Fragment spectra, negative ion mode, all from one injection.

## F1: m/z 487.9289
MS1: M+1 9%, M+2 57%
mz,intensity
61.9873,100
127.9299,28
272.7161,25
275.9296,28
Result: Likely inorganic or metal-containing ion. (p = 0.65). Retention 197 s. Collision energy 30.

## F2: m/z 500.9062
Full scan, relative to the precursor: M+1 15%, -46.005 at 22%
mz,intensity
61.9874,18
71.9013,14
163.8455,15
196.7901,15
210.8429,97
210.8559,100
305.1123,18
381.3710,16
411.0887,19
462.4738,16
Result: Likely inorganic or metal-containing ion. (p = 0.65). Retention 197 s. Collision energy 30.

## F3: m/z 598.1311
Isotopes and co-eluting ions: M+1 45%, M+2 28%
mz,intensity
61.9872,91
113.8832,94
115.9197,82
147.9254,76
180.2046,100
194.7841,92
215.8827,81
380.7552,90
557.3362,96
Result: Likely inorganic or metal-containing ion. (p = 0.65). Retention 198 s. Collision energy 30.

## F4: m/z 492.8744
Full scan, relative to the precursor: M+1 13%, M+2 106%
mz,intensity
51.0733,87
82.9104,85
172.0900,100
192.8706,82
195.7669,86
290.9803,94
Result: Likely inorganic or metal-containing ion. (p = 0.65). Retention 199 s. Collision energy 30.

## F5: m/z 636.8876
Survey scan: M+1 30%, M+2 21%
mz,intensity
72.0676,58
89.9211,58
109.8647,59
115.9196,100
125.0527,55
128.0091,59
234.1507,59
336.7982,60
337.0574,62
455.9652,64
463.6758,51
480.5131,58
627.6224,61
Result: Likely inorganic or metal-containing ion. (p = 0.65). Retention 199 s. Collision energy 30.

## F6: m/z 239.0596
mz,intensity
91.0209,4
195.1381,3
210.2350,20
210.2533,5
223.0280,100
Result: Formula candidates: C8H15O6S- (score 0.60, explains 41%); C11H12ClN2O2- (score 0.17, explains 41%). If right, neutral C8H16O6S, [M-H]-. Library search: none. Retention 200 s. Collision energy 30.

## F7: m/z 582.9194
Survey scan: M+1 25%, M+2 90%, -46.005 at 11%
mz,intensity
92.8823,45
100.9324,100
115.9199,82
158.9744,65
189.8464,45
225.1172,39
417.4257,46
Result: Likely inorganic or metal-containing ion. (p = 0.65). Retention 200 s. Collision energy 30.

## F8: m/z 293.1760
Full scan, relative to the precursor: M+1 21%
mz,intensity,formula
112.9843,19,
162.0801,16,
165.1995,17,
193.1596,17,C13H21O-
220.1469,30,C14H20O2-•
221.1542,100,C14H21O2- (loss of C3H4O2)
236.1052,88,C13H16O4-•
274.8809,21,
293.1788,39,
Result: Tentatively CC(C)(C)C1=CC(O)(CCC(=O)O)C=C(C(C)(C)C)C1=O or a related isomer (C17H26O4, [M-H]-). (p = 0.50). Retention 200 s. Collision energy 30.
Ranked candidates for C17H26O4 [M-H]-: CC(C)(C)C1=CC(O)(CCC(=O)O)C=C(C(C)(C)C)C1=O 0.33; 2-(3,5-ditert-butyl-4-hydroxyphenoxy)propanoic acid, CC(Oc1cc(C(C)(C)C)c(O)c(C(C)(C)C)c1)C(=O)O 0.10; not listed 0.57

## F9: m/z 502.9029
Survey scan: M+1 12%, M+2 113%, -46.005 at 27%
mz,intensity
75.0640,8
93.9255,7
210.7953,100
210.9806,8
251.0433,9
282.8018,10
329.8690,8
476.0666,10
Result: Likely inorganic or metal-containing ion. (p = 0.65). Retention 201 s. Collision energy 30.

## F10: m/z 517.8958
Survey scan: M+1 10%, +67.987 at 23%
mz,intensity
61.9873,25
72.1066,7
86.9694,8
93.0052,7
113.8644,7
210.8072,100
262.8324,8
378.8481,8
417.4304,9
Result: Likely inorganic or metal-containing ion. (p = 0.65). Retention 202 s. Collision energy 30.

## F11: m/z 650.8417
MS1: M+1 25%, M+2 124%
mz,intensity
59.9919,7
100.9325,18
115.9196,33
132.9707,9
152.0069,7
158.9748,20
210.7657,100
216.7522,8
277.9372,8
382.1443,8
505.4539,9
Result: Likely inorganic or metal-containing ion. (p = 0.65). Retention 202 s. Collision energy 30.

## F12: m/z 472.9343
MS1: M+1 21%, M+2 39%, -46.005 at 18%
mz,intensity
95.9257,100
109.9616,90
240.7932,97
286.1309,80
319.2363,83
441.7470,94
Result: Likely inorganic or metal-containing ion. (p = 0.65). Retention 202 s. Collision energy 30.

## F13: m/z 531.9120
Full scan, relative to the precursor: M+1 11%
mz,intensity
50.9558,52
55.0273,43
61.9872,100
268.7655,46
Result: Likely inorganic or metal-containing ion. (p = 0.65). Retention 202 s. Collision energy 30.

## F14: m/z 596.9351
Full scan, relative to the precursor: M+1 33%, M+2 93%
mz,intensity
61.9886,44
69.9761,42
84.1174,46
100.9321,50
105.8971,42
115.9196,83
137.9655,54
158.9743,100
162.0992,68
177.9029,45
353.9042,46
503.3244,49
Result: Likely inorganic or metal-containing ion. (p = 0.65). Retention 203 s. Collision energy 30.

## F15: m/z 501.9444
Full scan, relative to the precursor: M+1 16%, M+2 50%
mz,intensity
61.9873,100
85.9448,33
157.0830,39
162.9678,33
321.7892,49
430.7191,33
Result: Likely inorganic or metal-containing ion. (p = 0.65). Retention 203 s. Collision energy 30.

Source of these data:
MS platform: Thermo Q Exactive HF-X Orbitrap
Preparation in this study: Plasma fractionated by FPLC (Superose 6); lipids extracted with MTBE/methanol/water with SPLASH internal standard; reversed-phase C30 LC-MS, Q Exactive HF-X, polarity switching, 200-1400 m/z.
Sample metadata: method: reversed phase C30, polarity switching; run type: pooled QC; sec fraction: QC Pool; sample source: Plasma VLDL Fraction; chromatography: Reversed phase; Thermo Accucore C30 (150 x 2.1 mm, 2.6 µm)
Project: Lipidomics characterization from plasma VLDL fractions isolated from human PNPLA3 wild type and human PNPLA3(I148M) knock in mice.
